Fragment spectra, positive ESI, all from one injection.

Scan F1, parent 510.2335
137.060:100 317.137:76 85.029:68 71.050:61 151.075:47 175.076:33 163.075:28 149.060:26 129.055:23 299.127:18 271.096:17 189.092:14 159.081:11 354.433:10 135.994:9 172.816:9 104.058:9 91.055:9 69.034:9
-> Likely Massonianoside B, COc1cc(C2Oc3c(O)cc(CCCO)cc3C2CO)ccc1OC1OC(C)C(O)C(O)C1O or a close isomer (C25H32O10, [M+NH4]+). (p = 0.76). CE 27.5.
Structure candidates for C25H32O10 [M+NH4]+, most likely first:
  0.76 Massonianoside B, COc1cc(C2Oc3c(O)cc(CCCO)cc3C2CO)ccc1OC1OC(C)C(O)C(O)C1O
  0.06 COc1cc(C2Oc3c(O)cc(CCCO)cc3C2COC2OC(C)C(O)C(O)C2O)ccc1O
  0.03 COc1cc(C2Oc3cc(CCCO)ccc3OC2COC2OC(C)C(O)C(O)C2O)ccc1O
  0.15 other
Peak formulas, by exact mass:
  m/z 299.127 C18H19O4+
  m/z 189.092 C12H13O2+
  m/z 175.076 C11H11O2+
  m/z 163.075 C10H11O2+
  m/z 159.081 C11H11O+
  m/z 151.075 C9H11O2+
  m/z 149.060 C9H9O2+
  m/z 137.060 C8H9O2+
  m/z 129.055 C6H9O3+
  m/z 91.055 C7H7+
  m/z 85.029 C4H5O2+
  m/z 71.050 C4H7O+
  m/z 69.034 C4H5O+

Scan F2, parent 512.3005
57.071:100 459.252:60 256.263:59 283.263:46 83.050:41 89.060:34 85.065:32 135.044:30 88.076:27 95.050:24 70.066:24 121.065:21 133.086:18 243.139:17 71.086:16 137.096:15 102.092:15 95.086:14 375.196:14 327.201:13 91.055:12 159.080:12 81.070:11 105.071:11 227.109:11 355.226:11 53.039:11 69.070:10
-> Best ion formula, uncertain: C30H42NO6+. (p = 0.57). CE 27.5.
Peak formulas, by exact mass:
  m/z 459.252 C30H35O4+ loss of 2 H2O + NH3
  m/z 355.226 C23H31O3+ loss of C7H11NO3
  m/z 283.263 C18H35O2+
  m/z 256.263 C16H34NO+
  m/z 243.139 C16H19O2+
  m/z 159.080 C11H11O+
  m/z 137.096 C9H13O+
  m/z 135.044 C8H7O2+
  m/z 121.065 C8H9O+
  m/z 105.071 C8H9+
  m/z 102.092 C5H12NO+
  m/z 95.086 C7H11+
  m/z 95.050 C6H7O+
  m/z 91.055 C7H7+
  m/z 88.076 C4H10NO+
  m/z 85.065 C5H9O+
  m/z 83.050 C5H7O+
  m/z 81.070 C6H9+
  m/z 71.086 C5H11+
  m/z 70.066 C4H8N+
  m/z 69.070 C5H9+
  m/z 57.071 C4H9+
  m/z 53.039 C4H5+

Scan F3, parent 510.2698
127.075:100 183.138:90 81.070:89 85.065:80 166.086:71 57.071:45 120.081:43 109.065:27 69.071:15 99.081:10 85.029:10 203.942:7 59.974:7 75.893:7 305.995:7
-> Best ion formula, uncertain: C26H40NO9+. (p = 0.61). CE 27.5.
Peak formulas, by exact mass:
  m/z 183.138 C11H19O2+
  m/z 166.086 C9H12NO2+
  m/z 127.075 C7H11O2+
  m/z 109.065 C7H9O+
  m/z 99.081 C6H11O+
  m/z 85.065 C5H9O+
  m/z 85.029 C4H5O2+
  m/z 81.070 C6H9+
  m/z 69.071 C5H9+
  m/z 57.071 C4H9+

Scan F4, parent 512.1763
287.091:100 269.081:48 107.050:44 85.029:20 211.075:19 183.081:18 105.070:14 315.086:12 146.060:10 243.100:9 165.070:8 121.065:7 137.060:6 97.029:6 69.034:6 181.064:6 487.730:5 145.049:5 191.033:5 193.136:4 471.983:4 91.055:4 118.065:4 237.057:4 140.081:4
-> Likely formula C23H26O12 ([M+NH4]+, ion C23H30NO12+). (p = 0.75). CE 27.5.
Peak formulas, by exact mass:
  m/z 315.086 C17H15O6+ loss of C6H15NO6
  m/z 287.091 C16H15O5+
  m/z 269.081 C16H13O4+
  m/z 211.075 C14H11O2+
  m/z 191.033 C10H7O4+
  m/z 183.081 C13H11O+
  m/z 165.070 C13H9+
  m/z 137.060 C8H9O2+
  m/z 121.065 C8H9O+
  m/z 107.050 C7H7O+
  m/z 105.070 C8H9+
  m/z 97.029 C5H5O2+
  m/z 85.029 C4H5O2+
  m/z 69.034 C4H5O+

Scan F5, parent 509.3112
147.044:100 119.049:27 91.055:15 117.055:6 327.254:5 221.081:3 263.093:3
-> Likely formula C28H44O8 ([M+H]+, ion C28H45O8+). (p = 0.87). CE 27.5.
Peak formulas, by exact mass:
  m/z 327.254 C19H35O4+ loss of C9H10O4
  m/z 147.044 C9H7O2+
  m/z 119.049 C8H7O+
  m/z 117.055 C5H9O3+
  m/z 91.055 C7H7+

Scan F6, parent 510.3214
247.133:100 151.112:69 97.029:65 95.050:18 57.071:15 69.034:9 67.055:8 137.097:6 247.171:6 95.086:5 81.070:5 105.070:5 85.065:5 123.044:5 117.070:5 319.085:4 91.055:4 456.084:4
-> Tentative formulas, best first: C31H44NO5+ 0.84. Assuming C31H44NO5+: peaks explained: 247.133 C15H19O3+, 151.112 C10H15O+, 137.097 C9H13O+, 123.044 C7H7O2+, 117.070 C9H9+, 105.070 C8H9+, 97.029 C5H5O2+, 95.086 C7H11+, 95.050 C6H7O+, 91.055 C7H7+, 85.065 C5H9O+, 81.070 C6H9+, 69.034 C4H5O+, 67.055 C5H7+, 57.071 C4H9+. CE 27.5.

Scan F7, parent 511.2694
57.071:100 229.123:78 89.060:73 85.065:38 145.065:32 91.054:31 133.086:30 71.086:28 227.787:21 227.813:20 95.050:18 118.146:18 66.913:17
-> By mass alone: 133.086 C6H13O3+, 95.050 C6H7O+, 91.054 C7H7+, 89.060 C4H9O2+, 85.065 C5H9O+, 71.086 C5H11+. Possible markers: 133.086 (polyethylene glycol unit), 91.054 (benzyl or tropylium), 89.060 (polyethylene glycol unit). CE 27.5.

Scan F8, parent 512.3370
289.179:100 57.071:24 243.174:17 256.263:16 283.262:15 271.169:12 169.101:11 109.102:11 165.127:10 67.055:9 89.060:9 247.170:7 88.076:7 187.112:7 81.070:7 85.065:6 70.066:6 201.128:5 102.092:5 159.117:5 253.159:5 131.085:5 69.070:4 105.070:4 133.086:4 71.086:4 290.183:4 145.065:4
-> Best ion formula, uncertain: C31H46NO5+. (p = 0.61). CE 27.5.
Peak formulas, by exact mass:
  m/z 289.179 C18H25O3+
  m/z 271.169 C18H23O2+
  m/z 256.263 C16H34NO+
  m/z 253.159 C18H21O+
  m/z 247.170 C16H23O2+
  m/z 243.174 C17H23O+
  m/z 201.128 C14H17O+
  m/z 187.112 C13H15O+
  m/z 169.101 C13H13+
  m/z 165.127 C11H17O+
  m/z 159.117 C12H15+
  m/z 131.085 C10H11+
  m/z 109.102 C8H13+
  m/z 105.070 C8H9+
  m/z 102.092 C5H12NO+
  m/z 88.076 C4H10NO+
  m/z 85.065 C5H9O+
  m/z 81.070 C6H9+
  m/z 70.066 C4H8N+
  m/z 69.070 C5H9+
  m/z 67.055 C5H7+
  m/z 57.071 C4H9+

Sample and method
Species named by the depositors: Ginkgo biloba
Instrument: Q Exactive
Project: Reference metabolome of Ginkgo biloba, several tissues, redundant spectra removed
